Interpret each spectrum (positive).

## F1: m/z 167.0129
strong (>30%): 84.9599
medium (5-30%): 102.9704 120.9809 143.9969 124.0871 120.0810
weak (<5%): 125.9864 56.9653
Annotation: Likely inorganic or metal-containing ion. Confidence 0.80. Observed at 7.9 min.

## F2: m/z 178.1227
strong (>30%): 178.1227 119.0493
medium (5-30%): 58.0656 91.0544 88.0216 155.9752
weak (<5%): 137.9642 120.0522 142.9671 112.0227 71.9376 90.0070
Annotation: Ion formula C11H16NO+; adduct and structure open. A better scan would help confirm this. Confidence 0.98. Observed at 7.9 min.
Ranked candidates for C11H16NO [M]+: trimethyl(phenacyl)azanium, C[N+](C)(C)CC(=O)c1ccccc1: 20%; (3-formylphenyl)methyl-trimethylazanium, C[N+](C)(C)Cc1cccc(C=O)c1: 16%; (2-formylphenyl)methyl-trimethylazanium, C[N+](C)(C)Cc1ccccc1C=O: 15%; (4-formylphenyl)methyl-trimethylazanium, C[N+](C)(C)Cc1ccc(C=O)cc1: 3%; other: 46%
Fragment ions: 58.0656 C3H8N+ (loss of C8H8O); 91.0544 C7H7+ (loss of C4H9NO); 119.0493 C8H7O+ (loss of C3H9N); 178.1227 C11H16NO+ (precursor)

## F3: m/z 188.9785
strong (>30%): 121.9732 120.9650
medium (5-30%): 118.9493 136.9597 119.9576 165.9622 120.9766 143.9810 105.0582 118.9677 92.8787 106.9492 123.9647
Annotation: Likely inorganic or metal-containing ion. Confidence 0.80. Observed at 7.9 min.

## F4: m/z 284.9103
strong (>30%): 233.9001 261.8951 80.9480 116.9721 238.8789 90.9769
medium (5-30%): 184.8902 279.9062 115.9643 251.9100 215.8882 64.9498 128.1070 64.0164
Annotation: Likely inorganic or metal-containing ion. Confidence 0.80. Observed at 7.9 min.

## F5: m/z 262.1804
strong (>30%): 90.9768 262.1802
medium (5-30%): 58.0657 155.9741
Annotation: Tentative composition C16H24NO2+. A better scan would help confirm this. Observed at 8.0 min.

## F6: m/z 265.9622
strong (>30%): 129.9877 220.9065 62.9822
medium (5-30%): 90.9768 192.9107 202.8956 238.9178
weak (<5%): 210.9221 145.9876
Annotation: Likely inorganic or metal-containing ion. Confidence 0.80. Observed at 8.0 min.

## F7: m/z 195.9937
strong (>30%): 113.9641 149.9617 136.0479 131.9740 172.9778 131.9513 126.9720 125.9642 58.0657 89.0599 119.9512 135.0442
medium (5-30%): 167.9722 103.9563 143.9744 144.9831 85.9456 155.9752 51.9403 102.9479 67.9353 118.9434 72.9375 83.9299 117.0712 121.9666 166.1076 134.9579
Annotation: Likely inorganic or metal-containing ion. Confidence 0.80. Observed at 8.0 min.

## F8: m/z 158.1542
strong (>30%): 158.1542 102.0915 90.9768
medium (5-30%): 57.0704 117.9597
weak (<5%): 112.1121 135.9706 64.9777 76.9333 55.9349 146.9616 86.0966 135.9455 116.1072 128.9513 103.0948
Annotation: C9H20NO+; most likely C9H19NO as [M+H]+. No structure assigned. A better scan would help confirm this. Confidence 0.84. Observed at 8.0 min.
Fragment ions: 57.0704 C4H9+ (loss of C5H11NO); 86.0966 C5H12N+ (loss of C4H8O); 102.0915 C5H12NO+ (loss of C4H8); 112.1121 C7H14N+ (loss of C2H6O); 116.1072 C6H14NO+ (loss of C3H6); 158.1542 C9H20NO+ (precursor)

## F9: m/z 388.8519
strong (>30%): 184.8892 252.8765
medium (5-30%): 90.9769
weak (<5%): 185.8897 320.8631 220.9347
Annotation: Likely inorganic or metal-containing ion. Confidence 0.80. Observed at 8.0 min.

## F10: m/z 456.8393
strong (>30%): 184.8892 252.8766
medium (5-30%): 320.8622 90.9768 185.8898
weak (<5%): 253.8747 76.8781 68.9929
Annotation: Likely inorganic or metal-containing ion. Confidence 0.80. Observed at 8.0 min.

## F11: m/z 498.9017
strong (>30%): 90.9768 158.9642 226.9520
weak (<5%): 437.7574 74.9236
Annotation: Reads as salt cluster ion (C7H3O10F6Na6+). Confidence 0.96. Observed at 8.0 min.

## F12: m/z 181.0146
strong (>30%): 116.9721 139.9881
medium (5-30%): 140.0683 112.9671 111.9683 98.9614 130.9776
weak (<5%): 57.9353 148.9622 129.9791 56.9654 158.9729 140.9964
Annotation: Likely inorganic or metal-containing ion. Confidence 0.80. Observed at 8.1 min.

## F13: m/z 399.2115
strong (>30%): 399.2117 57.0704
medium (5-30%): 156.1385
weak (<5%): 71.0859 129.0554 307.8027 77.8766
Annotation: Formula candidates: C19H31N2O7+, score 0.19. Observed at 8.1 min.

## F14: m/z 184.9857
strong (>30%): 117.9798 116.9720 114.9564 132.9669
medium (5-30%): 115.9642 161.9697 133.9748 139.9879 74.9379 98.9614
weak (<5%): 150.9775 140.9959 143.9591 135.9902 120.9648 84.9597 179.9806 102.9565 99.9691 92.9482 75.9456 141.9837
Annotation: Likely inorganic or metal-containing ion. Confidence 0.80. Observed at 8.1 min.

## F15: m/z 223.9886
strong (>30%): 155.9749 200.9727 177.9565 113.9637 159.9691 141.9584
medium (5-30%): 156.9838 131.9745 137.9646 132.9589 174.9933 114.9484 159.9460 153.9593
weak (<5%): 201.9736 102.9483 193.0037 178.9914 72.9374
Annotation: Likely inorganic or metal-containing ion. Confidence 0.80. Observed at 8.2 min.

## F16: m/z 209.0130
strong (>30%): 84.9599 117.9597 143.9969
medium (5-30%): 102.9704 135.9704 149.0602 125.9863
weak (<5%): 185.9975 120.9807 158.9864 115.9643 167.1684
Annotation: Likely inorganic or metal-containing ion. Confidence 0.80. Observed at 8.2 min.

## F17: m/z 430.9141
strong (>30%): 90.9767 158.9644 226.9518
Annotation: Reads as salt cluster ion (C6H6O12Na7+). Confidence 0.84. Observed at 8.2 min.

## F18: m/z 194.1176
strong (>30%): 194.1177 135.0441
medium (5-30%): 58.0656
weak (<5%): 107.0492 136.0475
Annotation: Tentatively (4-carboxyphenyl)methyl-trimethylazanium, C[N+](C)(C)Cc1ccc(C(=O)O)cc1 (C11H16NO2, [M]+). Confidence 0.58. Observed at 8.2 min.
Ranked candidates for C11H16NO2 [M]+: (4-carboxyphenyl)methyl-trimethylazanium, C[N+](C)(C)Cc1ccc(C(=O)O)cc1: 58%; (3-carboxyphenyl)methyl-trimethylazanium, C[N+](C)(C)Cc1cccc(C(=O)O)c1: 6%; other: 36%
Fragment ions: 58.0656 C3H8N+ (loss of C8H8O2); 107.0492 C7H7O+ (loss of C4H9NO); 135.0441 C8H7O2+ (loss of C3H9N); 194.1177 C11H16NO2+ (precursor)

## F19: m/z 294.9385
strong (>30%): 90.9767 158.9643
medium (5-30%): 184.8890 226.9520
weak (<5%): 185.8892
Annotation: Likely inorganic or metal-containing ion. Confidence 0.80. Observed at 8.3 min.

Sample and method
Sample metadata: blank injection
